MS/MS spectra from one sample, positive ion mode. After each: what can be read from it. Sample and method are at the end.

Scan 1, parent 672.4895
- (57.0341;10) C3H5O+
- (59.0497;100) C3H7O+
- (89.0599;6) C4H9O2+
- (97.0651;8) C6H9O+
- (115.0759;33) C6H11O2+
- (117.0915;36) C6H13O2+
- (175.1335;13) C9H19O3+
-> Likely formula C33H66O12 ([M+NH4]+, ion C33H70NO12+). (p = 0.80). RT 292 s.
Ranked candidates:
- 11% CC(O)COC(C)COC(C)COC(C)COC(C)COC(C)COC(C)COC(C)COC(C)COC(C)COCC1CO1 as [M+NH4]+ (in silico)
- 4% CC(O)COC(C)COC(C)COCCN(CCOCC(C)OCC(C)OCC(C)O)CCOC(C)COC(C)COC(C)CO as [M+H]+
- 85% something else

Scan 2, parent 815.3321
- (58.9610;10)
- (89.0598;5) C4H9O2+
- (133.9703;5)
- (195.0638;89) C8H12NaO4+
- (213.0743;23) C8H14NaO5+
- (281.1003;100) C12H18NaO6+
- (282.1036;16)
- (299.1105;20) C12H20NaO7+
- (367.1367;53) C16H24NaO8+
- (385.1473;13) C16H26NaO9+
- (453.1750;19)
- (454.1783;5)
- (471.1847;5)
- (539.2143;10)
- (557.2186;5)
-> [M+Na]+ of C36H56O19, probably CC(O)CC(=O)OC(C)CC(=O)OC(C)CC(=O)OC(C)CC(=O)OC(C)CC(=O)OC(C)CC(=O)OC(C)CC(=O)OC(C)CC(=O)OC(C)CC(=O)O. Class: Carboxylic acids and derivatives. (p = 0.77). RT 292 s.
Ranked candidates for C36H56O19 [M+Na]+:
- 77% CC(O)CC(=O)OC(C)CC(=O)OC(C)CC(=O)OC(C)CC(=O)OC(C)CC(=O)OC(C)CC(=O)OC(C)CC(=O)OC(C)CC(=O)OC(C)CC(=O)O
- 23% something else

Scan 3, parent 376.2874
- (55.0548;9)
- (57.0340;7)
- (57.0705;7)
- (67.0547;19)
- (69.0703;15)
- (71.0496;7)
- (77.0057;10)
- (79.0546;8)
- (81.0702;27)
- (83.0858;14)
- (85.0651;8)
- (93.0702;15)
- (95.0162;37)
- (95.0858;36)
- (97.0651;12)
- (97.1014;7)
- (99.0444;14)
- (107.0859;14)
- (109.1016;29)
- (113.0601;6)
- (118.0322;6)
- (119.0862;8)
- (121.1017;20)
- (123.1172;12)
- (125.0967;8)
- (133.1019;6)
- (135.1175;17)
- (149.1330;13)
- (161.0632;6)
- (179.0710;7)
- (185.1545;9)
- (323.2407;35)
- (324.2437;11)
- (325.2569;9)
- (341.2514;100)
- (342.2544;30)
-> Neutral losses: H2O + NH3 to 341.2514. Fragments with one fitting formula: 149.1330 C11H17+, 135.1175 C10H15+, 133.1019 C10H13+, 125.0967 C8H13O+, 123.1172 C9H15+, 121.1017 C9H13+, 119.0862 C9H11+, 113.0601 C6H9O2+, 109.1016 C8H13+, 107.0859 C8H11+, 97.1014 C7H13+, 97.0651 C6H9O+, 95.0858 C7H11+, 93.0702 C7H9+, 85.0651 C5H9O+, 83.0858 C6H11+, 81.0702 C6H9+, 79.0546 C6H7+, 71.0496 C4H7O+, 69.0703 C5H9+, 67.0547 C5H7+, 57.0705 C4H9+, 57.0340 C3H5O+, 55.0548 C4H7+. Tentative formulas, best first: C20H42NO3S+ 0.17. RT 293 s.

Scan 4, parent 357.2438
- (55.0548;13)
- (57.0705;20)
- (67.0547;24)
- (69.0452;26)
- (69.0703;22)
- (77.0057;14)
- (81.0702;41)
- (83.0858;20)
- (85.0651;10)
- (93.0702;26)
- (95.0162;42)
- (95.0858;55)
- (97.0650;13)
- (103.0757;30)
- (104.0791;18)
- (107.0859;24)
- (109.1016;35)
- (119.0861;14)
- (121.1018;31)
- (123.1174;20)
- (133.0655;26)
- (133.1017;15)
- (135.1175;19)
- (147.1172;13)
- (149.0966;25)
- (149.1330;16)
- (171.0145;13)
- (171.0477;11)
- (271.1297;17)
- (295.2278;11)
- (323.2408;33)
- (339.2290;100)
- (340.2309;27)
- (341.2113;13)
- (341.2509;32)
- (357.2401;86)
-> Fragments with one fitting formula: 149.1330 C11H17+, 149.0966 C10H13O+, 147.1172 C11H15+, 135.1175 C10H15+, 133.1017 C10H13+, 123.1174 C9H15+, 121.1018 C9H13+, 119.0861 C9H11+, 109.1016 C8H13+, 107.0859 C8H11+, 103.0757 C5H11O2+, 95.0858 C7H11+, 93.0702 C7H9+, 85.0651 C5H9O+, 83.0858 C6H11+, 81.0702 C6H9+, 69.0703 C5H9+, 69.0452 C3H5N2+, 67.0547 C5H7+, 57.0705 C4H9+, 55.0548 C4H7+. RT 293 s.

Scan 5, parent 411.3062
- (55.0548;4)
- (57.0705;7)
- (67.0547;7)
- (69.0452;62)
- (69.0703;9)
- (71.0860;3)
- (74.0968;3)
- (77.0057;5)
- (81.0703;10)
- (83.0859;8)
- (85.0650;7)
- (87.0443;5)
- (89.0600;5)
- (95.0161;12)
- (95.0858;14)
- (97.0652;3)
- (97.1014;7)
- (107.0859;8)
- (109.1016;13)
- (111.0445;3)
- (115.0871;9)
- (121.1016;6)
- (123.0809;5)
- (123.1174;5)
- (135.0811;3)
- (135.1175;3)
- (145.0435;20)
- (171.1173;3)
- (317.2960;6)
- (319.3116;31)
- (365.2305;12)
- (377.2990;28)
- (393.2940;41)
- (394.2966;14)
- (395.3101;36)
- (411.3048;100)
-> Tentative formulas, best first: C23H43N2O2S+ 0.51. Top candidate: [M+H]+ of C23H42N2O2S. If C23H43N2O2S+: peaks explained: 393.2940 C23H41N2OS+, 319.3116 C21H39N2+, 317.2960 C21H37N2+, 171.1173 C13H15+, 145.0435 C5H9N2OS+, 135.1175 C10H15+, 135.0811 C9H11O+, 123.1174 C9H15+, 123.0809 C8H11O+, 121.1016 C9H13+, 115.0871 C5H11N2O+, 111.0445 C6H7O2+, 109.1016 C8H13+, 107.0859 C8H11+, 97.1014 C7H13+, 97.0652 C6H9O+, 95.0858 C7H11+, 95.0161 C2H7O2S+, 87.0443 C4H7O2+, 85.0650 C5H9O+, 83.0859 C6H11+, 81.0703 C6H9+, 77.0057 C2H5OS+, 74.0968 C4H12N+, 71.0860 C5H11+, 69.0703 C5H9+, 69.0452 C3H5N2+, 67.0547 C5H7+, 57.0705 C4H9+, 55.0548 C4H7+. RT 293 s.

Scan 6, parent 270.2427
- (55.0549;19) C4H7+
- (57.0341;13) C3H5O+
- (57.0705;65) C4H9+
- (67.0547;22) C5H7+
- (69.0703;52) C5H9+
- (71.0496;28) C4H7O+
- (71.0860;36) C5H11+
- (81.0702;52) C6H9+
- (83.0858;57) C6H11+
- (85.0650;45) C5H9O+
- (85.1015;18) C6H13+
- (95.0857;70) C7H11+
- (97.1015;56) C7H13+
- (99.0807;20) C6H11O+
- (100.0759;13) C5H10NO+
- (107.0859;19) C8H11+
- (109.1016;59) C8H13+
- (111.1172;27) C8H15+
- (119.0861;19) C9H11+
- (121.1017;31) C9H13+
- (123.1173;30) C9H15+
- (125.0967;15) C8H13O+
- (133.1020;15) C10H13+
- (135.1175;29) C10H15+
- (137.1332;15) C10H17+
- (147.1175;17) C11H15+
- (161.1329;17)
- (165.1279;13)
- (195.1391;12)
- (217.1957;32) C16H25+ (loss of 2 H2O + NH3)
- (230.2485;63)
- (235.2060;21) C16H27O+ (loss of H2O + NH3)
- (237.1855;46)
- (254.2484;100)
- (255.1958;15)
- (270.2431;34) precursor
-> Ion formula probably C16H32NO2+. (p = 0.85). RT 294 s.

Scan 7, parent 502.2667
- (57.0705;8) C4H9+
- (83.0495;5) C5H7O+
- (88.0759;4) C4H10NO+
- (89.0599;4) C4H9O2+
- (95.0859;6) C7H11+
- (97.0650;5) C6H9O+
- (109.1017;5) C8H13+
- (111.0446;6) C6H7O2+
- (123.0810;4) C8H11O+
- (153.0553;7) C8H9O3+
- (175.0608;12) C7H11O5+
- (181.0503;8) C9H9O4+
- (191.1074;6) C12H15O2+
- (209.1180;87) C12H17O3+
- (210.1214;16)
- (219.1019;6) C13H15O3+
- (237.1127;100) C13H17O4+
- (238.1162;12)
- (293.1753;32) C17H25O4+
- (294.1789;7)
- (411.1656;17)
- (412.1688;4)
- (467.2287;22) C24H35O9+ (loss of H2O + NH3)
- (468.2318;6)
-> Ion formula probably C24H40NO10+. (p = 0.51). RT 294 s.

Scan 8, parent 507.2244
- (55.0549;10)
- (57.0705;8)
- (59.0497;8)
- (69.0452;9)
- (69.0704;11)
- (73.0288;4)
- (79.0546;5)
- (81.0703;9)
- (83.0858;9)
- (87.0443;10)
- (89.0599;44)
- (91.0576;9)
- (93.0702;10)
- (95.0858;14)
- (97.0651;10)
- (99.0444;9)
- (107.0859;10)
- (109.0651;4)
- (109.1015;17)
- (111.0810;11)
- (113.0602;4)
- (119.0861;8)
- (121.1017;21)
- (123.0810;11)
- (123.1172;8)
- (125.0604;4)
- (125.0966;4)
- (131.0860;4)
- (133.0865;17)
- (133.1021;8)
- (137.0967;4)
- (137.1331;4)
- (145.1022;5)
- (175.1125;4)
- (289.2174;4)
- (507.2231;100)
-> Tentative formulas, best first: C26H35O10+ 0.69. Top candidate: [M+H]+ of C26H34O10. If C26H35O10+: assigned ions: 289.2174 C19H29O2+, 175.1125 C12H15O+, 145.1022 C11H13+, 137.1331 C10H17+, 137.0967 C9H13O+, 133.1021 C10H13+, 133.0865 C6H13O3+, 131.0860 C10H11+, 125.0966 C8H13O+, 125.0604 C7H9O2+, 123.1172 C9H15+, 123.0810 C8H11O+, 121.1017 C9H13+, 119.0861 C9H11+, 113.0602 C6H9O2+, 111.0810 C7H11O+, 109.1015 C8H13+, 109.0651 C7H9O+, 107.0859 C8H11+, 99.0444 C5H7O2+, 97.0651 C6H9O+, 95.0858 C7H11+, 93.0702 C7H9+, 89.0599 C4H9O2+, 87.0443 C4H7O2+, 83.0858 C6H11+, 81.0703 C6H9+, 79.0546 C6H7+, 73.0288 C3H5O2+, 69.0704 C5H9+, 59.0497 C3H7O+, 57.0705 C4H9+, 55.0549 C4H7+. RT 295 s.

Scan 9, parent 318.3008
- (56.0501;6) C3H6N+
- (57.0705;6) C4H9+
- (58.0657;5) C3H8N+
- (60.0450;2) C2H6NO+
- (69.0704;4) C5H9+
- (71.0860;3) C5H11+
- (74.0604;8) C3H8NO+
- (81.0702;2) C6H9+
- (83.0858;3) C6H11+
- (85.0651;2) C5H9O+
- (85.1015;1) C6H13+
- (86.0603;2) C4H8NO+
- (88.0759;10) C4H10NO+
- (95.0858;4) C7H11+
- (97.1015;2) C7H13+
- (101.0601;1) C5H9O2+
- (109.1016;7) C8H13+
- (118.0867;5) C5H12NO2+
- (121.1018;1) C9H13+
- (122.0817;9) C4H12NO3+
- (123.1174;3) C9H15+
- (165.1643;1) C12H21+
- (270.2798;33) C17H36NO+ (loss of CH4O2)
- (271.2832;7)
- (300.2903;2) C18H38NO2+ (loss of H2O)
- (318.3010;100) precursor
-> Tentatively N,N-bis(2-hydroxyethyl)tetradecan-1-amine oxide, CCCCCCCCCCCCCC[N+]([O-])(CCO)CCO or a related isomer (C18H39NO3, [M+H]+). Class: Organonitrogen compounds. (p = 0.65). RT 297 s.
Ranked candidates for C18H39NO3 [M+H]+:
- 65% N,N-bis(2-hydroxyethyl)tetradecan-1-amine oxide, CCCCCCCCCCCCCC[N+]([O-])(CCO)CCO
- 35% something else

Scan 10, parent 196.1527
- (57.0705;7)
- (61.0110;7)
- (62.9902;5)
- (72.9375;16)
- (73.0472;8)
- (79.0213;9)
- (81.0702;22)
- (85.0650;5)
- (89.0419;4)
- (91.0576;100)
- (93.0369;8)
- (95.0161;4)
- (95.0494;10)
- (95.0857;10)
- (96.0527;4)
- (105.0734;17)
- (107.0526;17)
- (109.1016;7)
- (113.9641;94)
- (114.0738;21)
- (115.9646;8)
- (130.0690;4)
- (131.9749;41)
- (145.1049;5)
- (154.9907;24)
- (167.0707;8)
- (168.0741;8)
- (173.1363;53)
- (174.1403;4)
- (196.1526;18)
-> Not annotated. RT 298 s.

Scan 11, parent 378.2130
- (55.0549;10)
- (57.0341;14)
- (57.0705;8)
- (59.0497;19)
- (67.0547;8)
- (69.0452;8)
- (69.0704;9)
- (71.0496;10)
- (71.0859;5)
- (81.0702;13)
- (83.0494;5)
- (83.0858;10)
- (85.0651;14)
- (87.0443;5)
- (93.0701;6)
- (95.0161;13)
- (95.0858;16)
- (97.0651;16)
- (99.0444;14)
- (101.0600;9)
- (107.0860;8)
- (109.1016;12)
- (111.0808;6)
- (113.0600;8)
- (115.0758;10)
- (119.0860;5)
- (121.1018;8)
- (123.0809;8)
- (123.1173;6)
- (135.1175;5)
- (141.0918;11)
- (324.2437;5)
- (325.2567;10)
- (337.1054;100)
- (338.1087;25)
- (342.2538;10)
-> Fragments with one fitting formula: 141.0918 C8H13O2+, 135.1175 C10H15+, 123.1173 C9H15+, 123.0809 C8H11O+, 121.1018 C9H13+, 119.0860 C9H11+, 115.0758 C6H11O2+, 109.1016 C8H13+, 107.0860 C8H11+, 95.0858 C7H11+, 93.0701 C7H9+, 83.0858 C6H11+, 81.0702 C6H9+, 71.0859 C5H11+, 71.0496 C4H7O+, 69.0704 C5H9+, 69.0452 C3H5N2+, 67.0547 C5H7+, 59.0497 C3H7O+, 57.0705 C4H9+, 57.0341 C3H5O+, 55.0549 C4H7+. RT 298 s.

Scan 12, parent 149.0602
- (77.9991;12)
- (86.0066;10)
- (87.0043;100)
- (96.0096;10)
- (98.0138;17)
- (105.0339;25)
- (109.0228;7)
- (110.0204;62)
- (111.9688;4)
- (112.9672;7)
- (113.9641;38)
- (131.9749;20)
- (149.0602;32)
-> Ion formula probably C9H9O2+. Much of the strong signal is not assigned to this ion. RT 299 s.

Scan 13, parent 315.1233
- (57.0705;23) C4H9+
- (67.0547;10) C5H7+
- (69.0704;15) C5H9+
- (70.0656;9)
- (71.0496;6) C4H7O+
- (71.0860;16) C5H11+
- (73.0288;13) C3H5O2+
- (81.0702;21) C6H9+
- (83.0858;18) C6H11+
- (85.1014;13) C6H13+
- (88.0759;70)
- (93.0701;6) C7H9+
- (95.0494;7) C6H7O+
- (95.0858;29) C7H11+
- (97.1014;14) C7H13+
- (102.0553;13)
- (105.0338;19) C7H5O+
- (106.0866;22)
- (107.0858;7) C8H11+
- (109.1016;24) C8H13+
- (111.1172;7)
- (113.0965;6) C7H13O+
- (116.0711;42)
- (121.1017;11) C9H13+
- (123.1173;11)
- (127.1124;6)
- (133.1018;6) C10H13+
- (135.1175;8) C10H15+
- (149.0602;100) C9H9O2+
- (149.1329;9)
- (150.0636;13)
- (225.0435;8)
- (255.2324;27)
- (279.2327;23)
- (280.2362;8)
- (281.2488;7)
-> Ion formula probably C18H19O5+. (p = 0.51). RT 300 s.
Ranked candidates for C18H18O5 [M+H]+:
- 43% Diethylene glycol dibenzoate, O=C(OCCOCCOC(=O)c1ccccc1)c1ccccc1
- 57% something else

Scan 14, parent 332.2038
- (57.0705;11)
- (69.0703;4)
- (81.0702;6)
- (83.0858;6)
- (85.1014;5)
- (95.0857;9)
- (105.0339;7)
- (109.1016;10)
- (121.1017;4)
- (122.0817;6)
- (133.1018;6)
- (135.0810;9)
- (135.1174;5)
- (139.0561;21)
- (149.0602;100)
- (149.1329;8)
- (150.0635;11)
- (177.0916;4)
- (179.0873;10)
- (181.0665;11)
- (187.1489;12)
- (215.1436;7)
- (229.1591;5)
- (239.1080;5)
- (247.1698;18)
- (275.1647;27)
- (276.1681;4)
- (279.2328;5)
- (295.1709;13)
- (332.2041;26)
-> Fragments with one fitting formula: 149.1329 C11H17+, 135.0810 C9H11O+, 133.1018 C10H13+, 122.0817 C4H12NO3+, 109.1016 C8H13+, 95.0857 C7H11+, 85.1014 C6H13+, 83.0858 C6H11+, 81.0702 C6H9+, 57.0705 C4H9+. RT 300 s.

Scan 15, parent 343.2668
- (55.0548;18) C4H7+
- (57.0705;13) C4H9+
- (67.0547;54) C5H7+
- (69.0703;34) C5H9+
- (71.0859;10) C5H11+
- (77.0057;23) C2H5OS+
- (81.0702;87) C6H9+
- (82.0735;7)
- (83.0858;30) C6H11+
- (85.1014;5) C6H13+
- (93.0701;5) C7H9+
- (95.0161;100) C2H7O2S+
- (95.0857;73) C7H11+
- (96.0156;4)
- (96.0890;6)
- (97.1014;28) C7H13+
- (107.0858;5) C8H11+
- (109.1015;39) C8H13+
- (111.1172;9) C8H15+
- (117.0370;5) C5H9OS+
- (118.0323;27)
- (121.0320;5) C4H9O2S+
- (121.1016;6) C9H13+
- (123.1173;16) C9H15+
- (131.0529;6) C6H11OS+
- (133.0322;5) C5H9O2S+
- (135.1174;5) C10H15+
- (137.1332;5) C10H17+
- (161.0632;8) C7H13O2S+
- (171.0840;5) C9H15OS+
- (175.0792;6) C8H15O2S+
- (301.2199;10) C17H33O2S+ (loss of C3H6)
- (307.2458;6) C20H35S+ (loss of 2 H2O)
- (325.2563;27) C20H37OS+ (loss of H2O)
- (326.2592;7)
- (343.2668;8) precursor
-> Ion formula probably C20H39O2S+. (p = 0.62). RT 302 s.
Ranked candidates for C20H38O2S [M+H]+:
- 16% CCCCCC=CCC=CCCCCCCCCS(=O)CCO (in silico)
- 84% something else

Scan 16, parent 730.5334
- (57.0341;17) C3H5O+
- (59.0497;100) C3H7O+
- (69.0703;6) C5H9+
- (87.0806;4) C5H11O+
- (89.0599;5) C4H9O2+
- (97.0651;20) C6H9O+
- (115.0758;87) C6H11O2+
- (116.0790;4)
- (117.0914;31) C6H13O2+
- (175.1336;10) C9H19O3+
-> Likely formula C36H72O13 ([M+NH4]+, ion C36H76NO13+). (p = 0.75). RT 303 s.
Ranked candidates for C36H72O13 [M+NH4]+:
- 11% CC(O)COC(C)COC(C)COC(C)COC(C)COC(C)COC(C)COC(C)COC(C)COC(C)COC(C)COCC1CO1 (in silico)
- 3% CC(CO)OCC(C)OCC(C)OCC(C)OCC(C)OCC(C)OCC(C)OCC(C)OCC(C)OCC(C)OCC(C)OCC1CO1 (in silico)
- 86% something else

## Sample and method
MS platform: Q-Exactive
Study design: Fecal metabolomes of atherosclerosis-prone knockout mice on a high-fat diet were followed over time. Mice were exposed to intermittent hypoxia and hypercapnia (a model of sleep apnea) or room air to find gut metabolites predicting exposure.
Run type: blank
Dataset: assorted dataset
